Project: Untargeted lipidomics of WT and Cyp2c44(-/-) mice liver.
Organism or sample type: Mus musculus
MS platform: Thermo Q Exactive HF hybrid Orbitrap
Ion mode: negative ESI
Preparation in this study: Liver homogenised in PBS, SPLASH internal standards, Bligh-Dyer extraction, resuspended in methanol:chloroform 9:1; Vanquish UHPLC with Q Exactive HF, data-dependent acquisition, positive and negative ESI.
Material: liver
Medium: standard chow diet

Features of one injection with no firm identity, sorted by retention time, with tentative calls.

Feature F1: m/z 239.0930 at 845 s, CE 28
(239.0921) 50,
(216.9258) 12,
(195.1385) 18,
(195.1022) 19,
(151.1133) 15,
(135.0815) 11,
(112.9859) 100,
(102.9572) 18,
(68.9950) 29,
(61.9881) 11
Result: Best ion formula, uncertain: C12H15O5-. This ion alone may not settle the call. Some main peaks are unassigned, so the spectrum may be mixed. The spectrum may be mixed.

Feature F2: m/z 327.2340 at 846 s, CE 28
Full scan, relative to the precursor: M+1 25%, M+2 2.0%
(327.2318) 100 [C22H31O2- precursor],
(313.7768) 4,
(300.9746) 7,
(283.2437) 52 [C21H31- (loss of CO2)],
(281.2492) 58,
(229.1969) 9 [C17H25- (loss of C5H6O2)],
(149.8413) 5,
(87.0088) 5,
(59.0142) 15 [C2H3O2-]
Result: Composition C22H31O2-; not identified further. Class: Fatty Acyls. May be an in-source fragment.

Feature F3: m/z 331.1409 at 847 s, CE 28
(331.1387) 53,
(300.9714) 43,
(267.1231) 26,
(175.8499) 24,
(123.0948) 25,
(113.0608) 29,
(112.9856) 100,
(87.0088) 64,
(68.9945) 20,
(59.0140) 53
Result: Best ion formula, uncertain: C15H23O8-. This ion alone may not settle the call. The spectrum may be mixed.

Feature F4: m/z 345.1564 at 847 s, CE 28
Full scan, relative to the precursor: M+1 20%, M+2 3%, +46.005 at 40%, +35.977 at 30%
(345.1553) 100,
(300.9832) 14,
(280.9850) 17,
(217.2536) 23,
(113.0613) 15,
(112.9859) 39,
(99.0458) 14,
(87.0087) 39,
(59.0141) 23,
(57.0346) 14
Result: Reads as magnesium adduct ion (MgC15H28NO4Cl-).

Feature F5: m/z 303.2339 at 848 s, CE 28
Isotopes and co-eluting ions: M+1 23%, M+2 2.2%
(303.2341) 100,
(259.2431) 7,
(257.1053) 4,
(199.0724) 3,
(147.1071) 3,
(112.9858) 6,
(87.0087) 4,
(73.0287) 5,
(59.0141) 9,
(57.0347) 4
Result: Best ion formula, uncertain: C20H31O2-.

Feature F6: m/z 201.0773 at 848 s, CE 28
(201.0781) 75 [C9H13O5- precursor],
(183.1029) 26,
(157.0870) 18 [C8H13O3- (loss of CO2)],
(139.1131) 69,
(113.0608) 33 [C6H9O2- (loss of C3H4O3)],
(103.0039) 14 [C3H3O4- (loss of C6H10O)],
(99.0454) 23 [C5H7O2-],
(87.0088) 100 [C3H3O3-],
(59.0141) 31 [C2H3O2-],
(57.0346) 22 [C3H5O-]
Result: Best ion formula, uncertain: C9H13O5-. A better scan would help confirm this. The spectrum may be mixed.

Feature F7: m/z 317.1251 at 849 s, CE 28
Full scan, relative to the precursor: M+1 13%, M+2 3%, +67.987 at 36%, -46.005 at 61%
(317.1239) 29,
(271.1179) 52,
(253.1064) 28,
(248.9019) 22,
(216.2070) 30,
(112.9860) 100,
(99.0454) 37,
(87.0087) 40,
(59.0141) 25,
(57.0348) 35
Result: Composition C14H21O8-; not identified further. This ion alone may not settle the call.

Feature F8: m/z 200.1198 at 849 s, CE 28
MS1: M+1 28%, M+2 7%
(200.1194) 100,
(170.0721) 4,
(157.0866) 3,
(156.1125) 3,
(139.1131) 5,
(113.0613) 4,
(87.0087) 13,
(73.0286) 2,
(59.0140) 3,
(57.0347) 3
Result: By mass alone: 170.0721 C10H8N3-, 139.1131 C9H15O-. Formula: undetermined. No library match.

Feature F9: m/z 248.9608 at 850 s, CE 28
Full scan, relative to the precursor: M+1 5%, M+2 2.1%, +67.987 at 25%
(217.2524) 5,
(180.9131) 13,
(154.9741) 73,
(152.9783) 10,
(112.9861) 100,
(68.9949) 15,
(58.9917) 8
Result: Likely inorganic or metal-containing ion.

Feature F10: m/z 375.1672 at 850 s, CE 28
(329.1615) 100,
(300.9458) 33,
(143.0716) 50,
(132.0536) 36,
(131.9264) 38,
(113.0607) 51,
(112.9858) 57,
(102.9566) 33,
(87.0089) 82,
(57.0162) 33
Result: Best ion formula, uncertain: C17H27O9-. A better scan would help confirm this. The spectrum may be mixed.

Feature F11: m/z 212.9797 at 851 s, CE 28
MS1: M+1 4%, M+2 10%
(168.9897) 100 [C3F7- (loss of CO2)]
Result: Tentatively PFBA, O=C(O)C(F)(F)C(F)(F)C(F)(F)F (C4HF7O2, [M-H]-). Class: Alkyl halides.
Possible structures for C4HF7O2 [M-H]- (probability): PFBA, O=C(O)C(F)(F)C(F)(F)C(F)(F)F (0.58); none of these (0.42)

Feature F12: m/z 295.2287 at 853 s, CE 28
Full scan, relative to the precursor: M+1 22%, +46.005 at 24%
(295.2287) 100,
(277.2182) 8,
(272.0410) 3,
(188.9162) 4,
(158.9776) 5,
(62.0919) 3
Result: Composition C18H31O3-; not identified further.

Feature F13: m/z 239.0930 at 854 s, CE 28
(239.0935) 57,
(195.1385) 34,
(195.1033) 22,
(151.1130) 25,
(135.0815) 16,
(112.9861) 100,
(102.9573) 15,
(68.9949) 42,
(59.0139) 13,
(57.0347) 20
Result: Best ion formula, uncertain: C12H15O5-. This ion alone may not settle the call. The spectrum may be mixed.

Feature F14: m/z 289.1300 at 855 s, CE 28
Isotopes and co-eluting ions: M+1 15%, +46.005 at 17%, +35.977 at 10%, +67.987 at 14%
(289.1293) 78 [C13H21O7- precursor],
(217.2475) 26,
(185.0817) 35 [C9H13O4-],
(112.9858) 100,
(97.0659) 37 [C6H9O-],
(87.0453) 25 [C4H7O2-],
(87.0089) 50 [C3H3O3-],
(68.9950) 31,
(59.0141) 54 [C2H3O2-],
(57.0348) 45 [C3H5O-]
Result: Best ion formula, uncertain: C13H21O7-. A better scan would help confirm this.

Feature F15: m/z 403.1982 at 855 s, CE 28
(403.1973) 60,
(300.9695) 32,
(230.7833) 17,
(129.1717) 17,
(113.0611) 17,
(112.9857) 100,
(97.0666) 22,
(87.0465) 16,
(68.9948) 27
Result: By mass alone: 113.0611 C6H9O2-, 97.0666 C6H9O-. Formula: undetermined. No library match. The spectrum may be mixed.

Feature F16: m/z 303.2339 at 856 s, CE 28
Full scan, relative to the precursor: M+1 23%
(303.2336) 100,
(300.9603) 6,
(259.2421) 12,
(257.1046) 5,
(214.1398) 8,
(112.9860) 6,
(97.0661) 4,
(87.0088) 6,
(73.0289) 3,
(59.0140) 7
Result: Best ion formula, uncertain: C20H31O2-. A better scan would help confirm this.

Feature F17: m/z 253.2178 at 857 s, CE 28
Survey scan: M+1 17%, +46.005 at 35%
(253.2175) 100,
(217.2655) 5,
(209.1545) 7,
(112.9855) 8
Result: C16H29O2-; most likely C16H30O2 as [M-H]-. No structure assigned.

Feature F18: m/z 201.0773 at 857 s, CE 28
(201.0783) 69 [C9H13O5- precursor],
(183.1025) 24,
(157.0872) 24 [C8H13O3- (loss of CO2)],
(139.1135) 76,
(113.0614) 40 [C6H9O2- (loss of C3H4O3)],
(103.0043) 12 [C3H3O4- (loss of C6H10O)],
(99.0453) 18 [C5H7O2-],
(87.0087) 100 [C3H3O3-],
(59.0141) 35 [C2H3O2-],
(57.0347) 21 [C3H5O-]
Result: Best ion formula, uncertain: C9H13O5-. A better scan would help confirm this. The spectrum may be mixed.

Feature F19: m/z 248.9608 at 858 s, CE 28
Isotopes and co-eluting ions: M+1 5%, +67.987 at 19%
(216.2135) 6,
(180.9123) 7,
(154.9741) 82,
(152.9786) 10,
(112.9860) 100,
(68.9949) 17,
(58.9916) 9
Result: Likely inorganic or metal-containing ion.

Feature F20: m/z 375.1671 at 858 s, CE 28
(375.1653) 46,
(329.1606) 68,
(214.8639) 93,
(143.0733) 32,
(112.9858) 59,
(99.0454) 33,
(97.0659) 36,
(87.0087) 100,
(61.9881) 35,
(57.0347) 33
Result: Best ion formula, uncertain: C17H27O9-. A better scan would help confirm this. The spectrum may be mixed.

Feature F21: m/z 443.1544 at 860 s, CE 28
(297.1900) 7,
(217.2634) 13,
(112.9860) 100 [C2H2NaO4-],
(68.9949) 25,
(59.0143) 6 [C2H3O2-]
Result: Best ion formula, uncertain: C18H28NaO11-. This ion alone may not settle the call. The spectrum may be mixed.

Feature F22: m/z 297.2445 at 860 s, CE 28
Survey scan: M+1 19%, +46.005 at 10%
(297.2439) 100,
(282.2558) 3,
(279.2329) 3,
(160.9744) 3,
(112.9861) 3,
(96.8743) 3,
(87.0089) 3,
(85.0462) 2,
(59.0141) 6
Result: Best ion formula, uncertain: C18H33O3-.

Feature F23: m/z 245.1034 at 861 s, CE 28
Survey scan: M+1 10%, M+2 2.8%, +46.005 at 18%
(245.1033) 87 [C11H17O6- precursor],
(217.2536) 20,
(185.0825) 37 [C9H13O4- (loss of C2H4O2)],
(183.1041) 26,
(180.9895) 26,
(143.0724) 14 [C7H11O3-],
(113.0616) 16 [C6H9O2-],
(112.9862) 17,
(87.0088) 100 [C3H3O3-],
(59.0142) 47 [C2H3O2-]
Result: Composition C11H17O6-; not identified further. A better scan would help confirm this.

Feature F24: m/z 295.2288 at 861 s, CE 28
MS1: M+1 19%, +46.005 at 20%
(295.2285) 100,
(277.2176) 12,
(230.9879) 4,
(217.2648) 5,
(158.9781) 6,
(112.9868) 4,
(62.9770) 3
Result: Best ion formula, uncertain: C18H31O3-.

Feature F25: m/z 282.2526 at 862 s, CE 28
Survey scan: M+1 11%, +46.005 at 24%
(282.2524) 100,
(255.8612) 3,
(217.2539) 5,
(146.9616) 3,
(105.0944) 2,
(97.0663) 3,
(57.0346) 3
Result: Best ion formula, uncertain: C18H33O2-. What was isolated is the M+1 isotope of that ion.

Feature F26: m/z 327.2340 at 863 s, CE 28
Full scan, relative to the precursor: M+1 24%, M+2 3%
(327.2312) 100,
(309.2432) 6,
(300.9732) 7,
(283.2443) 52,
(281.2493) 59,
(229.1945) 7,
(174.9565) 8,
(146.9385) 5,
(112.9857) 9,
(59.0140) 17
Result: Losses from the precursor: CO2 to 283.2443. By mass alone: 59.0140 C2H3O2-. Formula: undetermined. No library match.

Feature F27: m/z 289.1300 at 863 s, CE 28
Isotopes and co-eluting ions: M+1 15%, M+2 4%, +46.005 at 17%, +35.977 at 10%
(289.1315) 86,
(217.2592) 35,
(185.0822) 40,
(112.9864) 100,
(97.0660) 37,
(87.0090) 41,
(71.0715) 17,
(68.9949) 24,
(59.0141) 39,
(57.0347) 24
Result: By mass alone: 97.0660 C6H9O-, 87.0090 C3H3O3-, 59.0141 C2H3O2-, 57.0347 C3H5O-. Formula: undetermined. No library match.

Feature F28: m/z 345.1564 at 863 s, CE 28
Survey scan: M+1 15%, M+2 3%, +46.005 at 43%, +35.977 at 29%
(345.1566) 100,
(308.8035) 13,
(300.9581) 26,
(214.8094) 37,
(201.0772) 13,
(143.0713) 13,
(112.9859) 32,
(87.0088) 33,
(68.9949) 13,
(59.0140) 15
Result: Best ion formula, uncertain: C16H25O8-. A better scan would help confirm this.

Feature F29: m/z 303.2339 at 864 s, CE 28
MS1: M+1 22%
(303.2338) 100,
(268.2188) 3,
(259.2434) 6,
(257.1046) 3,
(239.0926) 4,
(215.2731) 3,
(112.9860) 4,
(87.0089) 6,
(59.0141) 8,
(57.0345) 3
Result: Composition C20H31O2-; not identified further. A better scan would help confirm this.

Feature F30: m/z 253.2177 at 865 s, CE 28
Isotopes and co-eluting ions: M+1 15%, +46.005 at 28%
(253.2175) 100 [C16H29O2- precursor],
(209.1548) 13 [C13H21O2- (loss of C3H8)],
(112.9858) 8,
(87.0089) 7,
(57.0348) 4 [C3H5O-]
Result: Tentatively the lipid FA 16:1 (C16H30O2, [M-H]-).
